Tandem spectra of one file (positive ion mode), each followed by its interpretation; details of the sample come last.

{"spectrum": "F1", "precursor": 346.2339, "charge_state": "1+", "mzs": [187.144,86.096,215.139,74.060,101.071,142.123,56.050,84.044,143.118,132.102,58.065,233.149,70.065,84.081,69.070,126.022,126.128,245.186,98.096,124.112,81.070,86.060], "intensities": [999,821,479,402,216,115,105,69,66,44,43,43,40,29,28,26,26,25,25,21,20,19], "annotation": ["C9H19N2O2+","C5H12N+","C10H19N2O3+","C3H8NO+","C4H9N2O+","C8H16NO+","C3H6N+","C4H6NO+","C7H15N2O+","C6H14NO2+","C3H8N+","C10H21N2O4+","","","","","","","","","",""]}
ID: Tentatively Thr-Leu-Ile, CCC(C)C(NC(=O)C(CC(C)C)NC(=O)C(N)C(C)O)C(=O)O or a related isomer (C16H31N3O5, [M+H]+). Likely class: Polypeptides. Estimated probability 0.52. RT = 4.0 min.
Ranked candidates for C16H31N3O5 [M+H]+: Thr-Ile-Ile, CCC(C)C(NC(=O)C(NC(=O)C(N)C(C)O)C(C)CC)C(=O)O, p=13% | Thr-Ile-Leu, CCC(C)C(NC(=O)C(N)C(C)O)C(=O)NC(CC(C)C)C(=O)O, p=7% | Thr-Leu-Ile, CCC(C)C(NC(=O)C(CC(C)C)NC(=O)C(N)C(C)O)C(=O)O, p=5% | something else, p=75%

{"spectrum": "F2", "precursor": 468.2504, "charge_state": "1+", "mzs": [177.055,468.249,145.028,147.044,72.081,234.113,322.211,204.101,292.201,119.049,117.033,70.065,86.096,149.060,84.081,89.039,305.188,275.175,304.201,91.054,120.081,233.129], "intensities": [999,796,605,577,409,357,296,262,256,208,199,156,89,64,64,63,58,54,50,42,41,38], "annotation": ["C10H9O3+","C26H34N3O5+ precursor","C9H5O2+","C9H7O2+","C4H10N+","C13H16NO3+","C17H28N3O3+","C12H14NO2+","C16H26N3O2+","C8H7O+","C8H5O+","C4H8N+","C5H12N+","C9H9O2+","C5H10N+","C7H5+","","C16H23N2O2+","C17H26N3O2+","C7H7+","C8H10N+",""]}
ID: Tentatively COc1cc(C=CC(=O)NCCCNCCCCNC(=O)C=Cc2ccc(O)cc2)ccc1O or a related isomer (C26H33N3O5, [M+H]+). Likely class: Cinnamic acids and derivatives. Estimated probability 0.52. RT = 4.0 min.
Ranked candidates for C26H33N3O5 [M+H]+: COc1cc(C=CC(=O)N(CCCCN)CCCNC(=O)C=Cc2ccc(O)cc2)ccc1O, p=18% | COc1cc(C=CC(=O)NCCCN(CCCCN)C(=O)C=Cc2ccc(O)cc2)ccc1O, p=10% | COc1cc(C=CC(=O)NCCCCNCCCNC(=O)C=Cc2ccc(O)cc2)ccc1O, p=4% | COc1cc(C=CC(=O)NCCCNCCCCNC(=O)C=Cc2ccc(O)cc2)ccc1O, p=4% | something else, p=64%

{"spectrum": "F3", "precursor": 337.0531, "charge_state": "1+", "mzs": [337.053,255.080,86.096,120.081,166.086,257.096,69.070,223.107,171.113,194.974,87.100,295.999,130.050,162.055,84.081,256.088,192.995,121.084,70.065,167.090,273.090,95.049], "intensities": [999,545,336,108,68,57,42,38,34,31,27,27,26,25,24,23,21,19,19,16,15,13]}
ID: Losses from the precursor: SO3 to 257.096. Fragments with one fitting formula: 120.081 C8H10N+, 86.096 C5H12N+, 69.070 C5H9+. No confident formula. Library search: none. RT = 4.0 min

{"spectrum": "F4", "precursor": 364.2233, "charge_state": "1+", "mzs": [72.081,171.149,199.144,120.081,55.054,166.086,265.155,70.065,84.081,120.089,122.027,57.058,328.119,91.054], "intensities": [999,363,228,82,81,61,38,25,20,16,11,11,11,10], "annotation": ["C4H10N+","C9H19N2O+","C10H19N2O2+","C8H10N+","C4H7+","C9H12NO2+","","","","","","","",""]}
ID: [M+H]+ of C19H29N3O4; probably Val-Val-Phe, CC(C)C(N)C(=O)NC(C(=O)NC(Cc1ccccc1)C(=O)O)C(C)C or a near isomer. Likely class: Polypeptides. Estimated probability 0.76. RT = 4.0 min.
Ranked candidates for C19H29N3O4 [M+H]+: Val-Val-Phe, CC(C)C(N)C(=O)NC(C(=O)NC(Cc1ccccc1)C(=O)O)C(C)C, p=76% | something else, p=24%

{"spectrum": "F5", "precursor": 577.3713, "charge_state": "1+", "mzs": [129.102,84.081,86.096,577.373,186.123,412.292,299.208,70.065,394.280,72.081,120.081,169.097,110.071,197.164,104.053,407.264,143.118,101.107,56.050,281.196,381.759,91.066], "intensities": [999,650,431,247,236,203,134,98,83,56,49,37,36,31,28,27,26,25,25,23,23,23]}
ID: Fragments with one fitting formula: 129.102 C6H13N2O+, 86.096 C5H12N+, 84.081 C5H10N+, 72.081 C4H10N+, 70.065 C4H8N+. Ranked ion formulas (unconfirmed): C29H49N6O6+ (95% of fragment height). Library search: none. RT = 4.1 min

{"spectrum": "F6", "precursor": 316.2238, "charge_state": "1+", "mzs": [86.096,157.134,185.129,203.127,139.112,121.101,69.070,204.131,259.191,93.070,81.070,260.193,140.115,121.084,95.085,97.101,79.054,55.054,120.081,132.102,97.065,122.104], "intensities": [999,466,238,225,150,134,103,91,86,82,71,65,60,55,51,49,48,46,43,41,40,37], "annotation": ["C5H12N+","C8H17N2O+","C9H17N2O2+","C10H19O4+","C9H15O+","C9H13+","C5H9+","","C14H27O4+","C7H9+","C6H9+","","","","C7H11+","C7H13+","C6H7+","C4H7+","C8H10N+","C6H14NO2+","C6H9O+",""]}
ID: Ion C15H30N3O4+, likely [M+H]+ of C15H29N3O4; structure open. Estimated probability 0.82. RT = 4.1 min

{"spectrum": "F7", "precursor": 344.2546, "charge_state": "1+", "mzs": [86.096,72.081,185.165,213.160,199.181,227.175,69.070,55.054,70.065,245.186,85.028,231.170,84.081,95.086], "intensities": [999,377,329,192,98,65,41,34,25,25,23,19,10,10], "annotation": ["C5H12N+","C4H10N+","C10H21N2O+","C11H21N2O2+","C11H23N2O+","C12H23N2O2+","C5H9+","","","","","","",""]}
ID: Tentatively Val-Leu-Ile, CCC(C)C(NC(=O)C(CC(C)C)NC(=O)C(N)C(C)C)C(=O)O or a related isomer (C17H33N3O4, [M+H]+). Likely class: Polypeptides. Estimated probability 0.52. RT = 4.1 min.
Ranked candidates for C17H33N3O4 [M+H]+: Val-Ile-Ile, CCC(C)C(NC(=O)C(NC(=O)C(N)C(C)C)C(C)CC)C(=O)O, p=6% | Val-Ile-Leu, CCC(C)C(NC(=O)C(N)C(C)C)C(=O)NC(CC(C)C)C(=O)O, p=4% | Val-Leu-Ile, CCC(C)C(NC(=O)C(CC(C)C)NC(=O)C(N)C(C)C)C(=O)O, p=3% | something else, p=87%

{"spectrum": "F8", "precursor": 323.1604, "charge_state": "1+", "mzs": [164.071,182.081,136.076,124.076,96.044,86.096,96.081,69.070,93.070,79.054,81.070,138.091,60.056,55.055,107.049,106.065,146.060,67.054,91.054,107.085,144.081,97.065], "intensities": [999,827,584,359,120,108,71,45,42,29,29,25,25,25,22,22,21,20,20,19,19,19], "annotation": ["C9H10NO2+","C9H12NO3+","C8H10NO+","C7H10NO+","C5H6NO+","C5H12N+","C6H10N+","C5H9+","C7H9+","","","","","","","","","","","","",""]}
ID: Tentative composition C16H23N2O5+. This ion alone may not settle the call. Estimated probability 0.64. RT = 4.1 min

{"spectrum": "F9", "precursor": 393.2138, "charge_state": "1+", "mzs": [120.081,234.124,130.065,86.096,175.087,262.119,172.075,217.097,87.055,103.054,200.070,279.170,200.139,98.024,359.160,91.062,132.102,70.029,189.103,84.081,69.070,144.081], "intensities": [999,519,272,220,164,141,111,108,77,55,54,51,49,47,42,41,40,35,34,26,25,24], "annotation": ["C8H10N+","C12H16N3O2+","C9H8N+","C5H12N+","C10H11N2O+","C13H16N3O3+","C11H10NO+","C12H13N2O2+","C3H7N2O+","C8H7+","C12H10NO2+","C15H23N2O3+","C9H18N3O2+","C4H4NO2+","","","C6H14NO2+","","","","",""]}
ID: Tentatively Asn-Phe-Leu, CC(C)CC(NC(=O)C(Cc1ccccc1)NC(=O)C(N)CC(N)=O)C(=O)O or a related isomer (C19H28N4O5, [M+H]+). Likely class: Polypeptides. Estimated probability 0.53. RT = 4.1 min.
Ranked candidates for C19H28N4O5 [M+H]+: Asn-Phe-Leu, CC(C)CC(NC(=O)C(Cc1ccccc1)NC(=O)C(N)CC(N)=O)C(=O)O, p=32% | Asn-Phe-Ile, CCC(C)C(NC(=O)C(Cc1ccccc1)NC(=O)C(N)CC(N)=O)C(=O)O, p=9% | something else, p=59%

{"spectrum": "F10", "precursor": 467.2506, "charge_state": "1+", "mzs": [467.249,84.081,425.239,320.196,137.107,362.207,149.107,407.228,128.071,86.096,383.228,233.166,276.207,95.060,126.091,215.154,254.150,130.086,70.065,191.118,167.118,96.068], "intensities": [999,728,659,396,178,166,157,151,143,135,126,102,102,92,82,79,79,76,64,63,60,59], "annotation": ["C22H35N4O7+ precursor","C5H10N+","C20H33N4O6+","C17H26N3O3+","C8H13N2+","C19H28N3O4+","C9H13N2+","C20H31N4O5+","C6H10NO2+","C5H12N+","C18H31N4O5+","C14H21N2O+","C16H26N3O+","C5H7N2+","C7H12NO+","C14H19N2+","C12H20N3O3+","C6H12NO2+","C4H8N+","C11H15N2O+","C9H15N2O+",""]}
ID: Tentative composition C22H35N4O7+. A better scan would help confirm this. Estimated probability 0.83. RT = 4.2 min

{"spectrum": "F11", "precursor": 327.1553, "charge_state": "1+", "mzs": [250.108,292.118,222.113,267.134,274.109,166.050,224.128,178.123,264.123,114.066,122.060,308.198,138.055,249.123,86.096,94.065,69.070,108.045,79.054,84.081,67.054,70.065], "intensities": [999,677,605,546,348,312,272,254,252,174,172,147,132,119,115,106,101,100,100,95,92,92], "annotation": ["C13H16NO4+","C15H18NO5+","C12H16NO3+","C13H19N2O4+","","C8H8NO3+","C12H18NO3+","C11H16NO+","C14H18NO4+","","C7H8NO+","","C7H8NO2+","C13H17N2O3+","C5H12N+","C6H8N+","C5H9+","C6H6NO+","C6H7+","C5H10N+","C5H7+","C4H8N+"]}
ID: Ion C15H23N2O6+, likely [M+H]+ of C15H22N2O6; structure open. Estimated probability 0.83. RT = 4.2 min

{"spectrum": "F12", "precursor": 342.1339, "charge_state": "1+", "mzs": [107.049,342.134,70.065,325.107,86.096,116.071,219.065,72.081,205.050,130.086,95.049,183.150,324.124,123.044,229.155,114.055,110.071,211.142,129.102,231.066,84.081,203.069], "intensities": [999,545,416,319,293,225,193,102,66,49,45,43,42,39,34,32,28,26,24,24,21,20], "annotation": ["C7H7O+","C19H20NO5+ precursor","C4H8N+","C19H17O5+","C5H12N+","C5H10NO2+","C12H11O4+","C4H10N+","C11H9O4+","C6H12NO2+","C6H7O+","","C19H18NO4+","","","","","","","","",""]}
ID: Tentative composition C19H20NO5+. Estimated probability 0.59. RT = 4.2 min.
Ranked candidates for C19H19NO5 [M+H]+: O=C1CC(c2ccc(O)cc2)Oc2cc(O)c(C3CCCN3)c(O)c21, p=20% | NCCc1cc(O)c(O)c2c(=O)cc(CCc3ccc(O)cc3)oc12 (in silico), p=3% | something else, p=77%

{"spectrum": "F13", "precursor": 336.1920, "mzs": [86.096,143.118,120.081,256.068,166.086,171.113,254.096,200.079,177.102,91.066,255.064,146.060,228.074,256.111,84.081,148.876,316.657,91.054,137.025,106.874,78.884,71.049], "intensities": [999,790,746,731,361,223,88,84,62,60,57,51,48,46,45,36,36,35,33,31,28,27], "annotation": ["C5H12N+","C7H15N2O+","C8H10N+","","C9H12NO2+","C8H15N2O2+","","","C10H13N2O+","","","C9H8NO+","","","C5H10N+","","","","","","",""]}
ID: Tentatively Gly-Leu-Phe, CC(C)CC(NC(=O)CN)C(=O)NC(Cc1ccccc1)C(=O)O or a related isomer (C17H25N3O4, [M+H]+). Estimated probability 0.52. RT = 4.2 min.
Ranked candidates for C17H25N3O4 [M+H]+: Gly-Ile-Phe, CCC(C)C(NC(=O)CN)C(=O)NC(Cc1ccccc1)C(=O)O, p=22% | Gly-Leu-Phe, CC(C)CC(NC(=O)CN)C(=O)NC(Cc1ccccc1)C(=O)O, p=19% | something else, p=59%

{"spectrum": "F14", "precursor": 350.2076, "charge_state": "1+", "mzs": [86.096,157.134,120.081,185.129,166.086,271.058,84.081,304.165,191.118,279.169,134.096,91.066,219.114,172.906,66.006,63.943,58.039,66.075], "intensities": [999,461,324,252,135,104,66,27,25,24,23,23,22,20,17,16,16,16], "annotation": ["C5H12N+","C8H17N2O+","C8H10N+","C9H17N2O2+","C9H12NO2+","","C5H10N+","","","","","","","","","","",""]}
ID: [M+H]+ of C18H27N3O4; probably Ile-Ala-Phe, CCC(C)C(N)C(=O)NC(C)C(=O)NC(Cc1ccccc1)C(=O)O or a near isomer. Likely class: Polypeptides. Estimated probability 0.72. RT = 4.2 min.
Ranked candidates for C18H27N3O4 [M+H]+: Ile-Ala-Phe, CCC(C)C(N)C(=O)NC(C)C(=O)NC(Cc1ccccc1)C(=O)O, p=72% | Leu-Ala-Phe, CC(C)CC(N)C(=O)NC(C)C(=O)NC(Cc1ccccc1)C(=O)O, p=6% | something else, p=22%

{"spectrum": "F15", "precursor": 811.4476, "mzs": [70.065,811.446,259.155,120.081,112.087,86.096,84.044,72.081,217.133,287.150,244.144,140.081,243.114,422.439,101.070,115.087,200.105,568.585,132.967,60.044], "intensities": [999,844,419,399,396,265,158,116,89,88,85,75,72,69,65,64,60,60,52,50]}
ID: Fragments with one fitting formula: 120.081 C8H10N+, 115.087 C5H11N2O+, 112.087 C5H10N3+, 101.070 C4H9N2O+, 86.096 C5H12N+, 84.044 C4H6NO+, 72.081 C4H10N+, 70.065 C4H8N+. No confident formula. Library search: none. RT = 4.3 min

{"spectrum": "F16", "precursor": 566.4279, "charge_state": "1+", "mzs": [566.428,114.091,209.165,96.081,84.081,548.415,322.248,86.096,129.102,113.107,120.081,69.070,70.065,228.159,226.191,72.081,435.334,79.054,227.175,339.274,453.344,110.071], "intensities": [999,900,329,307,197,189,161,140,135,133,131,119,110,107,68,67,66,59,57,56,36,36], "annotation": ["C30H56N5O5+ precursor","C6H12NO+","C12H21N2O+","C6H10N+","C5H10N+","C30H54N5O4+","C18H32N3O2+","C5H12N+","C6H13N2O+","C6H13N2+","C8H10N+","C5H9+","C4H8N+","C12H22NO3+","C12H24N3O+","C4H10N+","","C6H7+","C12H23N2O2+","C18H35N4O2+","C24H45N4O4+","C5H8N3+"]}
ID: Tentative composition C30H56N5O5+. Likely class: Lactams. Estimated probability 0.59. RT = 4.3 min.
Ranked candidates for C30H55N5O5 [M+H]+: O=C1CCCCCNC(=O)CCCCCNC(=O)CCCCCNC(=O)CCCCCNC(=O)CCCCCN1, p=48% | something else, p=52%

{"spectrum": "F17", "precursor": 504.2818, "charge_state": "1+", "mzs": [504.282,416.266,70.065,86.096,462.272,83.060,372.274,401.256,84.081,329.234,120.081,314.221,458.277,187.108,357.265,313.240,148.112,374.255,328.251,72.081,152.107,159.092], "intensities": [999,350,200,130,96,90,87,83,77,77,75,69,55,53,52,50,48,48,44,42,39,38], "annotation": ["C25H38N5O6+ precursor","C22H34N5O3+","C4H8N+","C5H12N+","","C4H7N2+","","C22H33N4O3+","C5H10N+","C19H29N4O+","C8H10N+","","C24H36N5O4+","C8H15N2O3+","C21H33N4O+","C21H31NO+•","C10H14N+","","","C4H10N+","C9H14NO+","C10H11N2+"]}
ID: Ion C25H38N5O6+, likely [M+H]+ of C25H37N5O6; structure open. A better scan would help confirm this. Estimated probability 0.87. RT = 4.3 min.
Ranked candidates for C25H37N5O6 [M+H]+: CCC(C)C(NC(=O)CN)C(=O)NC(Cc1ccccc1)C(=O)N1CCCC1C(=O)NC(C)C(=O)O (in silico), p=15% | something else, p=85%

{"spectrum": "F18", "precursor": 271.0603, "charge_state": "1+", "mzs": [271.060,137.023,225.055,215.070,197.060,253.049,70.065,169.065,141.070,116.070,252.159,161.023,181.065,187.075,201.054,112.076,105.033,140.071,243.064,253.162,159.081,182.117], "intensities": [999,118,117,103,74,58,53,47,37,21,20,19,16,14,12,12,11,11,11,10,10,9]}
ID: Losses from the precursor: H2O to 253.049, CH2O2 to 225.055, C2H2O3 to 197.060. Fragments with one fitting formula: 141.070 C11H9+, 140.071 C7H10NO2+, 116.070 C5H10NO2+, 112.076 C6H10NO+, 70.065 C4H8N+. No confident formula. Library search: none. RT = 4.3 min

{"spectrum": "F19", "precursor": 407.1334, "mzs": [225.076,179.070,137.060,151.075,137.023,165.054,167.071,120.080,84.081,95.049,147.045,86.096,70.065,136.052,348.085,119.049,197.081,107.049,107.086,83.050,63.045,72.081], "intensities": [999,590,146,130,119,86,65,55,53,45,44,39,39,37,36,36,36,31,30,30,26,24], "annotation": ["C11H13O5+","C10H11O3+","C8H9O2+","C9H11O2+","C7H5O3+","C9H9O3+","C9H11O3+","","","C6H7O+","C9H7O2+","","","","","","","","","","",""]}
ID: Tentative composition C20H23O9+. Estimated probability 0.66. RT = 4.4 min

{"spectrum": "F20", "precursor": 477.2711, "charge_state": "1+", "mzs": [86.096,233.149,74.060,172.115,217.137,120.081,104.053,56.050,187.144,263.138,215.139,130.050,245.133,61.011,116.071,70.065,84.044,124.112,132.102,71.085,346.180,101.071], "intensities": [999,899,893,790,759,512,507,495,490,470,439,429,384,372,363,290,215,207,200,154,120,117], "annotation": ["C5H12N+","C10H21N2O4+","C3H8NO+","","","C8H10N+","","C3H6N+","C9H19N2O2+","C14H19N2O3+","C10H19N2O3+","C5H8NO3+","C19H17+","","C5H10NO2+","C4H8N+","C4H6NO+","C8H14N+","C6H14NO2+","C5H11+","C23H24NO2+","C4H9N2O+"]}
ID: Ion C24H37N4O6+, likely [M+H]+ of C24H36N4O6; structure open. Likely class: Polypeptides. A better scan would help confirm this. Estimated probability 0.89. RT = 4.4 min.
Ranked candidates for C24H36N4O6 [M+H]+: CCC(C)C(NC(=O)C(N)C(C)O)C(=O)NC(Cc1ccccc1)C(=O)N1CCCC1C(=O)O (in silico), p=15% | something else, p=85%

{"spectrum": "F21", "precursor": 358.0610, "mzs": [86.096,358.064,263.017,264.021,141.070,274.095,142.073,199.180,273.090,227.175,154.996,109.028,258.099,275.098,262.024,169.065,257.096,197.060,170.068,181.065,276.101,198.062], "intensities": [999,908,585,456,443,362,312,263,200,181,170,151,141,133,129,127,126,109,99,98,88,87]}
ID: Likely metal adduct ion. Estimated probability 0.66. RT = 4.4 min

{"spectrum": "F22", "precursor": 307.1652, "mzs": [164.071,138.091,136.076,182.081,124.076,152.071,79.054,81.070,67.054,93.070,166.086,105.070,95.049,91.062,84.081,289.182,163.112,109.065,135.081,109.101,173.132,57.034], "intensities": [999,533,410,307,214,94,81,74,71,70,65,50,48,48,45,44,38,37,35,35,34,33], "annotation": ["C9H10NO2+","C8H12NO+","C8H10NO+","C9H12NO3+","C7H10NO+","C8H10NO2+","C6H7+","C6H9+","C5H7+","C7H9+","C9H12NO2+","C8H9+","C6H7O+","","C5H10N+","","","","","","",""]}
ID: Tentative composition C16H23N2O4+. Estimated probability 0.72. RT = 4.4 min

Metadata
Sample origin: Mus musculus
Acquired on: Q Exactive
Study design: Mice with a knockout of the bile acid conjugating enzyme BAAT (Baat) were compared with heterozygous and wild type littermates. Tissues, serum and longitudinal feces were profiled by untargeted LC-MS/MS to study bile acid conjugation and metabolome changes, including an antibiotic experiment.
Material: feces
Extract: 70% methanol
Genotype: heterozygous Baat knockout
Data set: BAAT knockout mouse metabolome
Accession: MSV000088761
